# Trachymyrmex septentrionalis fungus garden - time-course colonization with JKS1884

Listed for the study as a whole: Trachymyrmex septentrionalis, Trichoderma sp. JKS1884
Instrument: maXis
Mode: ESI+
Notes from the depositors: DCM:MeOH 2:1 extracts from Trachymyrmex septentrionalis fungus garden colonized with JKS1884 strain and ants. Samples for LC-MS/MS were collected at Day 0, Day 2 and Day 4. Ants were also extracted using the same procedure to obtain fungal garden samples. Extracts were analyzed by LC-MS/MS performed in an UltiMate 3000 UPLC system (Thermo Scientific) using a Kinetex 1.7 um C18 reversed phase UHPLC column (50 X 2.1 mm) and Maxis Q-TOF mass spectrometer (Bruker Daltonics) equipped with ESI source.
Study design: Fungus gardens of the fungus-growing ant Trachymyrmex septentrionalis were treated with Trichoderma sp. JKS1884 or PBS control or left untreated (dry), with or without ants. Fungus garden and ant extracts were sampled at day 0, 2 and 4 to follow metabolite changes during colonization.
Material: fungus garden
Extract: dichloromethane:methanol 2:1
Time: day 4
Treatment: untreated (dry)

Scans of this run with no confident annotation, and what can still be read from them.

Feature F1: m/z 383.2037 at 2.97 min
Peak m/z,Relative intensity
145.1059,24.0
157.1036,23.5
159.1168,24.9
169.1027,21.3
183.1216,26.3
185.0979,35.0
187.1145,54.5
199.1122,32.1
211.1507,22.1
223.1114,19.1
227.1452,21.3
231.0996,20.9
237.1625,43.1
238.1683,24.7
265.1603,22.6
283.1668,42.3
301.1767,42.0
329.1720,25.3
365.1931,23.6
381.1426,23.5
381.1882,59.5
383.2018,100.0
Low-mass fragments fit 169.1027 C13H13+.

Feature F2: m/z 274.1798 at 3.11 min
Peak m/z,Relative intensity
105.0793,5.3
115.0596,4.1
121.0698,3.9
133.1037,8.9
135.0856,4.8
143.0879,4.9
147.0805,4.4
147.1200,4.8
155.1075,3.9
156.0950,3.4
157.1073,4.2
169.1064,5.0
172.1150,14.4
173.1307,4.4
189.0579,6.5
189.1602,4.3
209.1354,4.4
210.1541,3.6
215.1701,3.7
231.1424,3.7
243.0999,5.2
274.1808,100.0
Best ion formula, uncertain: C17H24NO2+.

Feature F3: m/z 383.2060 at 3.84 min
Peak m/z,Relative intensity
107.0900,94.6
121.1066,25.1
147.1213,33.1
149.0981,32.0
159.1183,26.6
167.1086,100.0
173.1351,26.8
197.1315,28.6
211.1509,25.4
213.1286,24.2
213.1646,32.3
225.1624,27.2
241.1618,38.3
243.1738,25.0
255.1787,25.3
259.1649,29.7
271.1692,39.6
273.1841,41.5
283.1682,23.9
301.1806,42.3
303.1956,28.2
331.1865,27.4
Low-mass fragments fit 167.1086 C10H15O2+, 159.1183 C12H15+.

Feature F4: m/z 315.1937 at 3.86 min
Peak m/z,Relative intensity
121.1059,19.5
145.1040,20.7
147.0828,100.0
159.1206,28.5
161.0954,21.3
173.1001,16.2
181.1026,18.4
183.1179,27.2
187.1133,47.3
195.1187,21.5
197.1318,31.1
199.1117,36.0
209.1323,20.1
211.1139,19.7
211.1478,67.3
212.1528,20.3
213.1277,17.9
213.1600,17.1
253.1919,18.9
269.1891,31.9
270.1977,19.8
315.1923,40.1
Best ion formula, uncertain: C20H27O3+.

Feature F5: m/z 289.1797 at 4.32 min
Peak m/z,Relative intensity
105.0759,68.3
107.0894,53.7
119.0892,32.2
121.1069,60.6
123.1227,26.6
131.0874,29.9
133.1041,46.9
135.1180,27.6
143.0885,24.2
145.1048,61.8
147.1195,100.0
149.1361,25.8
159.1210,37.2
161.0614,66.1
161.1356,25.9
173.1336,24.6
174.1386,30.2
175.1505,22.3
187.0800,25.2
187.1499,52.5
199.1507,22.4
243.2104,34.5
Best ion formula, uncertain: C18H25O3+. Some main peaks are unassigned, so the spectrum may be mixed.

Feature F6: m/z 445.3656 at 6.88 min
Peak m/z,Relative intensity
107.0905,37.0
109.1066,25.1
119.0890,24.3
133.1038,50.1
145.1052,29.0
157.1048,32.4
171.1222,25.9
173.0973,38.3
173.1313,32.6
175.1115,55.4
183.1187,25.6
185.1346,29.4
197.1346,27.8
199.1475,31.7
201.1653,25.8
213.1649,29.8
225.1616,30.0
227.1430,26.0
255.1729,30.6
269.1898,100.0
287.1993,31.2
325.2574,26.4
Best ion formula, uncertain: C29H49O3+. Some main peaks are unassigned, so the spectrum may be mixed.

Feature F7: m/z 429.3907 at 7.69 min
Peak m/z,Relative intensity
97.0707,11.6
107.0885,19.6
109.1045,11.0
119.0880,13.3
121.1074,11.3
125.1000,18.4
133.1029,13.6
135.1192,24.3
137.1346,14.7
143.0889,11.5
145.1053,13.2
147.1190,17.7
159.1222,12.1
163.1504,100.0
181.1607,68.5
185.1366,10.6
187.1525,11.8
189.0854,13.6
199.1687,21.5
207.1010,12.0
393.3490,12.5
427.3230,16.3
Low-mass fragments fit 133.1029 C10H13+.

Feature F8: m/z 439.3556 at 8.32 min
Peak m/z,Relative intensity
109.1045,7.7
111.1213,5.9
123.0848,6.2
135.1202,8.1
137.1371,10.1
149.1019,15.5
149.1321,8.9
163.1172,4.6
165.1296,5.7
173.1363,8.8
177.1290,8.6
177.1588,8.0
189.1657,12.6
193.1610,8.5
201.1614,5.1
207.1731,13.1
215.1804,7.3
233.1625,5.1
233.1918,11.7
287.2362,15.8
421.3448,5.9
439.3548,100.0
Unknown.

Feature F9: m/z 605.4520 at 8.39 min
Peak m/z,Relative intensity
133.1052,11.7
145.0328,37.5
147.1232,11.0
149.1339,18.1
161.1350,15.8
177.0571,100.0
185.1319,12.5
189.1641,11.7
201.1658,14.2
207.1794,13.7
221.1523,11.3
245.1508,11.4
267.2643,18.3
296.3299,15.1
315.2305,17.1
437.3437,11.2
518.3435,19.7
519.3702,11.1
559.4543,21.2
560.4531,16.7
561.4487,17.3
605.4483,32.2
Best ion formula, uncertain: C40H61O4+. A better scan would help confirm this. Some main peaks are unassigned, so the spectrum may be mixed.

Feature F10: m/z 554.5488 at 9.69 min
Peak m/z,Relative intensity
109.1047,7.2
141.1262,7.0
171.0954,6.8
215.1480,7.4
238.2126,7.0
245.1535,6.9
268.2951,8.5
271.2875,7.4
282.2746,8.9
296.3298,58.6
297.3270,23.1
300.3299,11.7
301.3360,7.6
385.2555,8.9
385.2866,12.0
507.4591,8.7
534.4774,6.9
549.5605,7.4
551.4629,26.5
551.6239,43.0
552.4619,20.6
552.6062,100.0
Best ion formula, uncertain: C35H72NO3+.

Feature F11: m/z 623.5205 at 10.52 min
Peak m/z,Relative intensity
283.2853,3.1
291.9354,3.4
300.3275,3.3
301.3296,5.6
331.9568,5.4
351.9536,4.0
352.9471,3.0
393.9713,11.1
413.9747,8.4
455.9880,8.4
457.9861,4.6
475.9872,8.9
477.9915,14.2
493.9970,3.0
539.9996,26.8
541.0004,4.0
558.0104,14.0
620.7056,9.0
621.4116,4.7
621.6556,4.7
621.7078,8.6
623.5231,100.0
Reads as inorganic or metal-containing ion. A better scan would help confirm this. Confidence 0.74.
